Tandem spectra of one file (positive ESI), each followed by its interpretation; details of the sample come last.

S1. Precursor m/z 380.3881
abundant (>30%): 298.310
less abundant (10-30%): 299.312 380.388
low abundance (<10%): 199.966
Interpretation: Likely formula C25H49NO ([M+H]+, ion C25H50NO+). tR 596 s.
Peaks:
  298.310 C19H40NO+ (loss of C6H10)
  380.388 C25H50NO+ (precursor)

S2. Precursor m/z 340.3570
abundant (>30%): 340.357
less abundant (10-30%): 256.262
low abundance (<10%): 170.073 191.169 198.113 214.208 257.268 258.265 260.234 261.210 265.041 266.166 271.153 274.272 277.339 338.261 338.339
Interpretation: Ion formula C22H46NO+; adduct and structure open. This scan alone may not settle the call. tR 596 s.
Peaks:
  256.262 C16H34NO+ (loss of C6H12)
  340.357 C22H46NO+ (precursor)

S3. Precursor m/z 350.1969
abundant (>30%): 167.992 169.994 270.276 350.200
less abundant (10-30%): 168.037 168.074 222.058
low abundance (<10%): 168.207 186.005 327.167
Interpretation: Ion formula probably C20H32NS2+. This scan alone may not settle the call. tR 598 s.

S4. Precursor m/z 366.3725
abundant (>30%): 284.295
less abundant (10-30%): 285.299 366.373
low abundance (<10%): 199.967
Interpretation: Likely N-cyclohexyloctadecanamide, CCCCCCCCCCCCCCCCCC(=O)NC1CCCCC1 or a close isomer (C24H47NO, [M+H]+). This scan alone may not settle the call. tR 598 s.
Peaks:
  284.295 C18H38NO+ (loss of C6H10)
  366.373 C24H48NO+ (precursor)
Structure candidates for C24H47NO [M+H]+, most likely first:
  N-cyclohexyloctadecanamide, CCCCCCCCCCCCCCCCCC(=O)NC1CCCCC1 (0.73)
  none of these (0.27)

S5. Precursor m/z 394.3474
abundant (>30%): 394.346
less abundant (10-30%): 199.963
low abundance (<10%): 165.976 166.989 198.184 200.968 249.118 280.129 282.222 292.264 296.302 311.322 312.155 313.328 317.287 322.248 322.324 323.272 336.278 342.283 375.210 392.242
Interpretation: Ion formula probably C28H44N+. This scan alone may not settle the call. tR 599 s.

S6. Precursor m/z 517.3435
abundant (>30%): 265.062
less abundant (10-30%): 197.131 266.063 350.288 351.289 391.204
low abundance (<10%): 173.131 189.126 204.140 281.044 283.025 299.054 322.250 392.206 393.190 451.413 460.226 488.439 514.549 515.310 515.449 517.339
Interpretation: Likely formula C31H49O4P ([M+H]+, ion C31H50O4P+). This scan alone may not settle the call. tR 601 s.
Peaks:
  197.131 C15H17+
  265.062 C13H14O4P+
  391.204 C22H32O4P+
  517.339 C31H50O4P+ (precursor)
Structure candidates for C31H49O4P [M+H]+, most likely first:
  CC(C)OP(=O)(Oc1ccc(C(C)(C)C)cc1C(C)(C)C)Oc1ccc(C(C)(C)C)cc1C(C)(C)C (in silico) (0.11)
  CCCOP(=O)(Oc1ccc(C(C)(C)C)cc1C(C)(C)C)Oc1ccc(C(C)(C)C)cc1C(C)(C)C (in silico) (0.05)
  none of these (0.84)

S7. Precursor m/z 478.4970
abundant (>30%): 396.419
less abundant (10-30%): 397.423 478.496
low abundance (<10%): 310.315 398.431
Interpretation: Ion formula probably C32H64NO+. This scan alone may not settle the call. tR 601 s.
Peaks:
  396.419 C26H54NO+ (loss of C6H10)
  478.496 C32H64NO+ (precursor)

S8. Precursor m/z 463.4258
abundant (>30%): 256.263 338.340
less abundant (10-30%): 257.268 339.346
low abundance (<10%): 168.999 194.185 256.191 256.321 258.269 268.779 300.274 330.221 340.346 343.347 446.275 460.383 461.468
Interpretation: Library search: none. Ranked ion formulas (unconfirmed): C29H55N2O2+ (37% of fragment height). tR 603 s.

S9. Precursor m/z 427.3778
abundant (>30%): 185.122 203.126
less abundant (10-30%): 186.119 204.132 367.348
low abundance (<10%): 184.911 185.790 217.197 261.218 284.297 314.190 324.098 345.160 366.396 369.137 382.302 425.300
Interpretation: Ion formula probably C26H51O4+. tR 605 s.

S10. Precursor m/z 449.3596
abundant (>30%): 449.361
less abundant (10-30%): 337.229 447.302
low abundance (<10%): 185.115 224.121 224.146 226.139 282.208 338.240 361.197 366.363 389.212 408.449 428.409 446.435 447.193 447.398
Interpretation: Ion formula probably C26H50NaO4+. This ion alone may not settle the call. tR 605 s.

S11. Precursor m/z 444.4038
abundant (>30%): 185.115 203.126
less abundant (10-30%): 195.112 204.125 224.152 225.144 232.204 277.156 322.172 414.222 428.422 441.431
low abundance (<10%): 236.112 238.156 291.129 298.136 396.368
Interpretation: Likely formula C26H50O4 ([M+NH4]+, ion C26H54NO4+). tR 606 s.

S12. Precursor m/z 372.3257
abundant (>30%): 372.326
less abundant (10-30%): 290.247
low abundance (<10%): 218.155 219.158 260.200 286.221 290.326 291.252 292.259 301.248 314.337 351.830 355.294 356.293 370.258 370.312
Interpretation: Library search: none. Ranked ion formulas (unconfirmed): C25H42NO+ (32% of fragment height). tR 608 s.

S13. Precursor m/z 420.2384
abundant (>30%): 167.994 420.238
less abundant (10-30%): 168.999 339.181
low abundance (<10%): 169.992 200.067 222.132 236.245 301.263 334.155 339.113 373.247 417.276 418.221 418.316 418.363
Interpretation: Ion formula probably C24H38NOS2+. tR 608 s.
Peaks:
  167.994 C7H6NS2+
  222.132 C13H20NS+
  339.181 C19H31OS2+ (loss of C5H7N)
  420.238 C24H38NOS2+ (precursor)
Structure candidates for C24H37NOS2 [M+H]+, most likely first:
  CCCCCCCCCCCCCCCCC(=O)Sc1nc2ccccc2s1 (in silico) (0.20)
  none of these (0.80)

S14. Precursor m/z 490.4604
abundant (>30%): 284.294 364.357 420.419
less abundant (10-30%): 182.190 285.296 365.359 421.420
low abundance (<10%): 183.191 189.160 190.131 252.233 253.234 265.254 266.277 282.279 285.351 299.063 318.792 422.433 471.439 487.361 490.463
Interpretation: Ion formula probably C32H60NO2+. This scan alone may not settle the call. tR 609 s.
Peaks:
  182.190 C12H24N+
  252.233 C16H30NO+
  282.279 C18H36NO+
  284.294 C18H38NO+
  364.357 C24H46NO+
  420.419 C28H54NO+ (loss of C4H6O)
  490.463 C32H60NO2+ (precursor)

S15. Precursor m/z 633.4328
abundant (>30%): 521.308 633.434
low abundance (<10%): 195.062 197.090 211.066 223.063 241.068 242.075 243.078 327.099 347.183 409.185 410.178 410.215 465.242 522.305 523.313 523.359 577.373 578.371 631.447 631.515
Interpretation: Ion formula probably C35H62NaO8+. tR 613 s.
Peaks:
  195.062 C8H12NaO4+
  241.068 C9H14NaO6+
  347.183 C18H28NaO5+
  409.185 C19H30NaO8+
  521.308 C27H46NaO8+
  523.359 C28H52NaO7+
  633.434 C35H62NaO8+ (precursor)

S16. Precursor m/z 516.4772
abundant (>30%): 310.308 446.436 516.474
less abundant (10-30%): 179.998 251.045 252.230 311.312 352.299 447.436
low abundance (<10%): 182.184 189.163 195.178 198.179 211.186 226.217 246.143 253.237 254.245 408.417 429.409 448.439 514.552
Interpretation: Ion formula probably C34H62NO2+. This scan alone may not settle the call. tR 613 s.

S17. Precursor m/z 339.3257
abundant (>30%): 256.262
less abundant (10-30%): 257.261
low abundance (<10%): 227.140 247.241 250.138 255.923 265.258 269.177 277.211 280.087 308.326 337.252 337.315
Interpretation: Ion formula probably C22H43O2+. Some main peaks are unassigned, so the spectrum may be mixed. tR 613 s.

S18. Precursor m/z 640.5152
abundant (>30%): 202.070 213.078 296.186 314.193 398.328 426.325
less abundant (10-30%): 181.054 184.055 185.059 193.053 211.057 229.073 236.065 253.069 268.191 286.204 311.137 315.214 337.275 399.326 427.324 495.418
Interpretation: Likely formula C37H69NO7 ([M+H]+, ion C37H70NO7+). tR 618 s.

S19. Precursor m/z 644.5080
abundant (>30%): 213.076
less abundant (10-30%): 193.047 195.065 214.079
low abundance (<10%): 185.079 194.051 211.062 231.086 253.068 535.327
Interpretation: Ion formula probably C36H70NO8+. This scan alone may not settle the call. tR 620 s.
Peaks:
  195.065 C10H11O4+
  213.076 C10H13O5+

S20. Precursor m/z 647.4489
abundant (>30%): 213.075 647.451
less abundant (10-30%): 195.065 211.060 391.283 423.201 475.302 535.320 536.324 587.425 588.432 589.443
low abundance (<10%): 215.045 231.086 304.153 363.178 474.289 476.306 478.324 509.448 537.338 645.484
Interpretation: Likely formula C36H64O8 ([M+Na]+, ion C36H64NaO8+). tR 623 s.
Peaks:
  195.065 C10H11O4+
  211.060 C10H11O5+
  213.075 C10H13O5+
  231.086 C10H15O6+
  363.178 C18H28NaO6+
  475.302 C26H44NaO6+
  537.338 C28H50NaO8+
  589.443 C34H62NaO6+ (loss of C2H2O2)
  647.451 C36H64NaO8+ (precursor)

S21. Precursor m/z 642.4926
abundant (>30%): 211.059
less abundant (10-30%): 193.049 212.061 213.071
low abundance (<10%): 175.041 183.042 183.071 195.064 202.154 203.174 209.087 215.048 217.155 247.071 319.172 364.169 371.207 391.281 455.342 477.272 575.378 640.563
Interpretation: Ion formula probably C36H68NO8+. This ion alone may not settle the call. tR 624 s.

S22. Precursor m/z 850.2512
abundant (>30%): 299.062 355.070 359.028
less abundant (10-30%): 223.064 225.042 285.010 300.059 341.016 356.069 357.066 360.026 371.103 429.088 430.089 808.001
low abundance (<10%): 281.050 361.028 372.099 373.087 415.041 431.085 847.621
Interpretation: Likely siloxane background ion. tR 628 s.

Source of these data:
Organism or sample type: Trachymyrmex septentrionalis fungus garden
Instrument: maXis
Sample metadata: extract: dichloromethane/methanol; method: C18 reversed phase, ESI, maXis Q-TOF; material: fungus garden
Dataset: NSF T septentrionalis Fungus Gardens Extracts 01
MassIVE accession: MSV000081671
